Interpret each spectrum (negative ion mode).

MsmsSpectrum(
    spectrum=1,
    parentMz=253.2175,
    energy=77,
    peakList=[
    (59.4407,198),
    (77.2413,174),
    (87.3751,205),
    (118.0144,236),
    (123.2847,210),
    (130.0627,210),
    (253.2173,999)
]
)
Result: Composition C16H29O2-; not identified further. This scan alone may not settle the call. Much of the strong signal is not assigned to this ion. Observed at 15.0 min.

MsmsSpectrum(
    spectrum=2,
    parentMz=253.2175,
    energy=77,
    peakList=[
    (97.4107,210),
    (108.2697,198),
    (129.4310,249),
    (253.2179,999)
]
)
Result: Composition C16H29O2-; not identified further. This scan alone may not settle the call. Observed at 14.9 min.

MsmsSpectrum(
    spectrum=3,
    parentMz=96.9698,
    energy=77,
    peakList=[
    (59.5504,55),
    (59.5540,58),
    (69.4710,52),
    (78.9592,999,"CClO2- (H2O lost)"),
    (96.9699,372,"CH2ClO3- precursor")
]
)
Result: Tentative composition CH2ClO3-. This scan alone may not settle the call. Confidence 0.87. Observed at 15.0 min.
Structure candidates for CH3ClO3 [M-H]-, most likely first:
- chloromethanetriol, OC(O)(O)Cl: 22%
- something else: 78%

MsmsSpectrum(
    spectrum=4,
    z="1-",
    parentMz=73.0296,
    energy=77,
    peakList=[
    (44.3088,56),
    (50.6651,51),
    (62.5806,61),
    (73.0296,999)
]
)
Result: Composition C3H5O2-; not identified further. This scan alone may not settle the call. Observed at 15.1 min.

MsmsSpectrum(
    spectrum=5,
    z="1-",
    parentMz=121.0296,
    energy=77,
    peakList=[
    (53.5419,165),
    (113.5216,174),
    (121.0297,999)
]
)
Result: Tentative composition C7H5O2-. This scan alone may not settle the call. Observed at 15.0 min.

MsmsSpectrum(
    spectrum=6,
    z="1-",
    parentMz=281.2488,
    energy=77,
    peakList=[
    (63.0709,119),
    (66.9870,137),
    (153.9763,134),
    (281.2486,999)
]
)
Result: Composition C18H33O2-; not identified further. Observed at 15.0 min.

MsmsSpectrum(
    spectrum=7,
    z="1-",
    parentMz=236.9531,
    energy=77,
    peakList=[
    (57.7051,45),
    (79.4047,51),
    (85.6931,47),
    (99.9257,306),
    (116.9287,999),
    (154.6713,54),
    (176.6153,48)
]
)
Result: Likely inorganic or metal-containing ion. This scan alone may not settle the call. Confidence 0.78. Observed at 15.0 min.

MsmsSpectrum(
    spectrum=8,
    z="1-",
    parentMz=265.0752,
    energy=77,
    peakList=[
    (59.0139,999,"C2H3O2-"),
    (60.9449,181),
    (70.4974,180),
    (72.1217,182),
    (76.7918,164),
    (115.5813,184)
]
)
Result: Tentative composition C10H17O6S-. This scan alone may not settle the call. Confidence 0.90. Observed at 15.0 min.

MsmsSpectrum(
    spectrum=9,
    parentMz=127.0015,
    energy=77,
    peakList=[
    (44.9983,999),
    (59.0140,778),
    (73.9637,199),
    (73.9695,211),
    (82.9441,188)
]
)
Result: Reads as salt cluster ion (C3H4O4Na-). This scan alone may not settle the call. Confidence 0.94. Observed at 15.1 min.

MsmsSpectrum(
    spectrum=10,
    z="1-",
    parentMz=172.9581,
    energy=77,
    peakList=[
    (54.3097,34),
    (76.9701,269,"CHO2S- (CH4O3S lost)"),
    (126.2656,33),
    (154.9477,999,"C2H3O4S2- (H2O lost)")
]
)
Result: Tentative composition C2H5O5S2-. This scan alone may not settle the call. Confidence 0.89. Observed at 15.0 min.

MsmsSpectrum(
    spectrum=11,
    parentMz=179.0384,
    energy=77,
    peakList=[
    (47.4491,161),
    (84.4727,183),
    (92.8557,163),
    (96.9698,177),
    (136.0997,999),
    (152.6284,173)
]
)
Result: Tentative composition C6H11O4S-. Another ion of the same compound would help confirm this. Much of the strong signal is not assigned to this ion. The spectrum may be mixed. Observed at 15.0 min.

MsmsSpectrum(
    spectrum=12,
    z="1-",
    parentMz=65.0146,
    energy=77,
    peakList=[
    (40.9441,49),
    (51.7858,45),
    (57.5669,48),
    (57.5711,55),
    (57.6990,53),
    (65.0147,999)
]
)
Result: Composition C3HN2-; not identified further. This scan alone may not settle the call. Observed at 15.0 min.

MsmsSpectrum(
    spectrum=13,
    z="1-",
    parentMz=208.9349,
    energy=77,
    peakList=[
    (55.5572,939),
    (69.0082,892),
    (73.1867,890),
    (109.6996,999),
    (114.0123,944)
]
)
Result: Tentative composition C2H6ClO5S2-. Another ion of the same compound would help confirm this. Much of the strong signal is not assigned to this ion. Observed at 15.0 min.

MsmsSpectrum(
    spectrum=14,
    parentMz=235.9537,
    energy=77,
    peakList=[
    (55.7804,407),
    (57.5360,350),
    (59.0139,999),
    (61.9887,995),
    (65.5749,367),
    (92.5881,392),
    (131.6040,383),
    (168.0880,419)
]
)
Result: Likely inorganic or metal-containing ion. This scan alone may not settle the call. Confidence 0.78. Observed at 14.9 min.

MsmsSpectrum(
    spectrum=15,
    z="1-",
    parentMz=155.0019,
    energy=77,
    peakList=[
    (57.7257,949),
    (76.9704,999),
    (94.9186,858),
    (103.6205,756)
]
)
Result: Composition C3H7O5S-; not identified further. This scan alone may not settle the call. Observed at 15.0 min.

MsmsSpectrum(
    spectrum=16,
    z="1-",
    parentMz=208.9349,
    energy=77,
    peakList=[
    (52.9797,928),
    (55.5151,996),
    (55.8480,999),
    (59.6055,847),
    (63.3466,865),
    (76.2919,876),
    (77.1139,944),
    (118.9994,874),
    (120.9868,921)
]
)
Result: Tentative composition C2H6ClO5S2-. Another ion of the same compound would help confirm this. Much of the strong signal is not assigned to this ion. Observed at 15.0 min.

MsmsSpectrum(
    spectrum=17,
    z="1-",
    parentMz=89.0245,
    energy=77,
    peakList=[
    (41.6140,71),
    (43.0191,348,"C2H3O- (CH2O2 lost)"),
    (44.7236,95),
    (47.6782,71),
    (68.1691,70),
    (89.0246,999,"C3H5O3- precursor")
]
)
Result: Composition C3H5O3-; not identified further. This scan alone may not settle the call. Confidence 0.98. Observed at 14.9 min.

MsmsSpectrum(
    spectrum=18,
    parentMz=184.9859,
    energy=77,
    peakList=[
    (46.7312,81),
    (53.4720,75),
    (78.9592,999,"O3P-"),
    (87.5940,75),
    (90.8443,77),
    (96.9698,656,"H2O4P- (C3H4O3 lost)"),
    (141.5307,99)
]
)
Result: Tentatively 3-phosphoglyceric acid, O=C(O)C(O)COP(=O)(O)O (C3H7O7P, [M-H]-). Confidence 0.59. Observed at 14.9 min.
Structure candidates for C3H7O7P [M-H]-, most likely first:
- 3-phosphoglyceric acid, O=C(O)C(O)COP(=O)(O)O: 59%
- 2-phosphoglyceric acid, O=C(O)C(CO)OP(=O)(O)O: 22%
- phosphono 2,3-dihydroxypropanoate, O=C(OP(=O)(O)O)C(O)CO: 3%
- something else: 16%

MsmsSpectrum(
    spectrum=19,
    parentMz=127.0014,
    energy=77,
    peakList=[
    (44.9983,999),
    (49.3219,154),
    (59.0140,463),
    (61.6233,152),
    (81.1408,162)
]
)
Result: Reads as salt cluster ion (C3H4O4Na-). Confidence 0.97. Observed at 14.9 min.

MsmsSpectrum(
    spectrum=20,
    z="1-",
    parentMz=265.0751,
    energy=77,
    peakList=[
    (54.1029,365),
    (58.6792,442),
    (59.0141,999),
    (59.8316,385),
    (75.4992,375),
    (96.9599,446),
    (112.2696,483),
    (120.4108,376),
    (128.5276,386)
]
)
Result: Tentative composition C10H17O6S-. This scan alone may not settle the call. Much of the strong signal is not assigned to this ion. Observed at 14.9 min.

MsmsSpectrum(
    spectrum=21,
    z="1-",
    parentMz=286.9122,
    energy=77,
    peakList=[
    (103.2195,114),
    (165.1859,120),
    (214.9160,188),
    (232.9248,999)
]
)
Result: Likely inorganic or metal-containing ion. This scan alone may not settle the call. Confidence 0.78. Observed at 15.1 min.

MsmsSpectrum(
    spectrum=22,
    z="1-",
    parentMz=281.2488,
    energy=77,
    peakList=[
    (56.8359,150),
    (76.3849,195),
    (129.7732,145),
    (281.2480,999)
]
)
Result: Composition C18H33O2-; not identified further. This scan alone may not settle the call. Observed at 15.0 min.

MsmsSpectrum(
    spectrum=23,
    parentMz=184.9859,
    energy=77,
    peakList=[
    (47.0985,80),
    (53.8515,97),
    (56.2260,88),
    (56.2297,86),
    (57.6802,84),
    (78.2376,86),
    (78.9592,999,"O3P-"),
    (96.9699,757,"H2O4P- (C3H4O3 lost)"),
    (113.4238,80),
    (167.3921,91)
]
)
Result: Tentatively 3-phosphoglyceric acid, O=C(O)C(O)COP(=O)(O)O (C3H7O7P, [M-H]-). Confidence 0.59. Observed at 15.0 min.
Structure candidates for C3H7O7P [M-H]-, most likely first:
- 3-phosphoglyceric acid, O=C(O)C(O)COP(=O)(O)O: 59%
- 2-phosphoglyceric acid, O=C(O)C(CO)OP(=O)(O)O: 22%
- phosphono 2,3-dihydroxypropanoate, O=C(OP(=O)(O)O)C(O)CO: 3%
- something else: 16%

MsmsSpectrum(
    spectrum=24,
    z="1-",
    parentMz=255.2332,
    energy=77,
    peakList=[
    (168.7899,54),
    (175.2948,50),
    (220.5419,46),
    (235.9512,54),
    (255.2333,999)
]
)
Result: Tentative composition C16H31O2-. This scan alone may not settle the call. Observed at 15.0 min.

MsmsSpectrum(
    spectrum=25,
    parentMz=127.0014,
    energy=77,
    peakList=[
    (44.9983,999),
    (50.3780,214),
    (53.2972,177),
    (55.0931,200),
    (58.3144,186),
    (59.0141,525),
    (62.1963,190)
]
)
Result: Reads as salt cluster ion (C3H4O4Na-). Confidence 0.97. Observed at 15.0 min.

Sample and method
Organism or sample type: Escherichia coli
Mass spectrometer: Thermo Orbitrap Exploris 240
Preparation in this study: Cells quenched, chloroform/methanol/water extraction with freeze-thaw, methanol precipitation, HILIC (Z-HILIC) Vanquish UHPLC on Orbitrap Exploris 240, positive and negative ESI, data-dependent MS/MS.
Treatment: untreated growth control
Time: 2 h
Strain: clinical isolate
Material: bacterial cell pellet
Study: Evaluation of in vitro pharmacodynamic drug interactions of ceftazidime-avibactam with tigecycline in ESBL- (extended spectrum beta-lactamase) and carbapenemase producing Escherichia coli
